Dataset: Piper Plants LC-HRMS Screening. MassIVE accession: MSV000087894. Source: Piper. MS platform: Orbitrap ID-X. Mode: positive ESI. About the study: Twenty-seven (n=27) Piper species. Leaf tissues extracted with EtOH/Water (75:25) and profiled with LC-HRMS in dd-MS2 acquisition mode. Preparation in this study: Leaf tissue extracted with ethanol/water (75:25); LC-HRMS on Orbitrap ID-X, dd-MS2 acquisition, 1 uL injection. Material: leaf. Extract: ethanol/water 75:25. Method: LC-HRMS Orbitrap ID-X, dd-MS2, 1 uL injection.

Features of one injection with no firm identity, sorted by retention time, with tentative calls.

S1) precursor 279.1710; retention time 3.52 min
79.054,0.03
86.096,0.07 (C5H12N+ (piece *CCCCCN))
117.034,0.16 (C8H5O+)
145.029,0.60 (C9H5O2+)
149.024,0.21 (C8H5O3+)
167.086,0.09 (C13H11+)
173.807,0.03
177.055,1.00 (C10H9O3+ feruloyl acylium)
195.081,0.03
219.058,0.33
Interpretation: Likely Feruloylcadaverine, COc1cc(C=CC(=O)NCCCCCN)ccc1O (C15H22N2O3, [M+H]+). Likely class: Cinnamic acids and derivatives. (p = 0.71).
Possible structures for C15H22N2O3 [M+H]+ (probability): 0.71 Feruloylcadaverine, COc1cc(C=CC(=O)NCCCCCN)ccc1O | 0.29 other

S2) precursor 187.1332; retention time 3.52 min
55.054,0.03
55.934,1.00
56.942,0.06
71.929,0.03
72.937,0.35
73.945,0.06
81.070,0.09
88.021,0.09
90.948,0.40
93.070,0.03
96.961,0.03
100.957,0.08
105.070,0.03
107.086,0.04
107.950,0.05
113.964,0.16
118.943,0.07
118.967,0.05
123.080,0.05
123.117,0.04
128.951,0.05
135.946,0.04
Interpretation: Tentative composition C10H19O3+. Much of the strong signal is not assigned to this ion.

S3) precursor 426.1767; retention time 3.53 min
69.033,0.03
85.028,0.07 (C4H5O2+)
88.076,0.11 (C4H10NO+)
97.028,0.03
145.028,0.14 (C9H5O2+)
177.055,1.00 (C10H9O3+)
250.128,0.02
264.123,0.60 (C14H18NO4+)
Interpretation: Ion C20H28NO9+, likely [M+H]+ of C20H27NO9; structure open. (p = 0.84)

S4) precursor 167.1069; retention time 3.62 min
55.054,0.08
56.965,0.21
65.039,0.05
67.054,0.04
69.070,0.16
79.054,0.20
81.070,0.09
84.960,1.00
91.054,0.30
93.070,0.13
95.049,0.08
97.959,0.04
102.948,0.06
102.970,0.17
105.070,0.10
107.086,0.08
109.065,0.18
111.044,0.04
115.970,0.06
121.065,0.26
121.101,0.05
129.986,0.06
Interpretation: Composition C10H15O2+; not identified further. Much of the strong signal is not assigned to this ion.

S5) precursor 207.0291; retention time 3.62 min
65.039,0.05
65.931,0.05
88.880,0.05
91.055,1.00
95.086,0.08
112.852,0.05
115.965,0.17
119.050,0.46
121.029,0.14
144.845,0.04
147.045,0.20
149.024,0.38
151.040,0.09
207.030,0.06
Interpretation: Losses from the precursor: C3H2O3 to 121.029, C3H9NO2 to 115.965. Fragments with one fitting formula: 65.039 C5H5+.

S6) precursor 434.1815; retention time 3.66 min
69.033,0.04 (C4H5O+)
85.028,0.10 (C4H5O2+)
87.044,0.02
97.028,0.06 (C5H5O2+)
107.049,0.64 (C7H7O+)
121.065,0.03
123.044,0.14 (C7H7O2+)
127.039,0.03
143.049,0.14 (C10H7O+)
145.065,0.08 (C10H9O+)
161.060,0.17 (C10H9O2+)
164.071,0.09 (C9H10NO2+)
237.091,0.02
255.102,0.70 (C16H15O3+)
255.132,0.03
272.129,1.00
375.326,0.02
434.186,0.02 (precursor)
Interpretation: Composition C22H28NO8+; not identified further. Likely class: Isoquinolines and derivatives. (p = 1.00)

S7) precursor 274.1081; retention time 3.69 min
68.014,0.04
70.065,0.10 (C4H8N+)
92.870,0.05
98.060,0.31 (C5H8NO+)
121.065,0.06 (C8H9O+)
162.031,0.07
175.039,0.12 (C10H7O3+ loss of C5H9NO)
180.888,0.19
190.026,0.44 (C10H6O4+•)
190.874,0.05
205.050,1.00 (C11H9O4+ loss of C4H7N)
208.884,0.14
226.896,0.06
Interpretation: Ion C15H16NO4+, likely [M+H]+ of C15H15NO4; structure open. This scan alone may not settle the call. (p = 0.82).
Possible structures for C15H15NO4 [M+H]+ (probability): 0.19 2,5-dihydroxy-N-[2-(4-hydroxyphenyl)ethyl]benzamide, O=C(NCCc1ccc(O)cc1)c1cc(O)ccc1O | 0.07 3,4-dihydroxy-N-(4-hydroxyphenethyl)benzamide, O=C(NCCc1ccc(O)cc1)c1ccc(O)c(O)c1 | 0.07 2,3-dihydroxy-N-[2-(4-hydroxyphenyl)ethyl]benzamide, O=C(NCCc1ccc(O)cc1)c1cccc(O)c1O | 0.67 other

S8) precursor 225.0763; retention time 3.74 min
65.038,0.02
89.039,0.02
91.054,0.97 (C7H7+ benzyl/tropylium)
95.049,0.04
103.054,0.05 (C8H7+)
118.041,0.08
119.049,1.00 (C8H7O+)
121.064,0.02
129.034,0.03
132.020,0.03
135.044,0.03
147.044,0.56 (C9H7O2+ coumaroyl acylium)
149.023,0.05 (C8H5O3+ loss of C3H8O2)
164.047,0.06
175.039,0.12 (C10H7O3+ loss of CH6O2)
177.018,0.03
179.071,0.04 (C10H11O3+ loss of CH2O2)
192.042,0.12 (C10H8O4+•)
207.066,0.03
Interpretation: Likely Sinapic acid, COc1cc(C=CC(=O)O)cc(OC)c1O (C11H12O5, [M+H]+). Likely class: Cinnamic acids and derivatives. (p = 0.78).
Possible structures for C11H12O5 [M+H]+ (probability): 0.78 Sinapic acid, COc1cc(C=CC(=O)O)cc(OC)c1O | 0.05 3-(3,4-dihydroxy-5-methoxyphenyl)-2-methylprop-2-enoic acid, COc1cc(C=C(C)C(=O)O)cc(O)c1O | 0.04 3-(4-hydroxy-2,5-dimethoxyphenyl)prop-2-enoic acid, COc1cc(C=CC(=O)O)c(OC)cc1O | 0.13 other
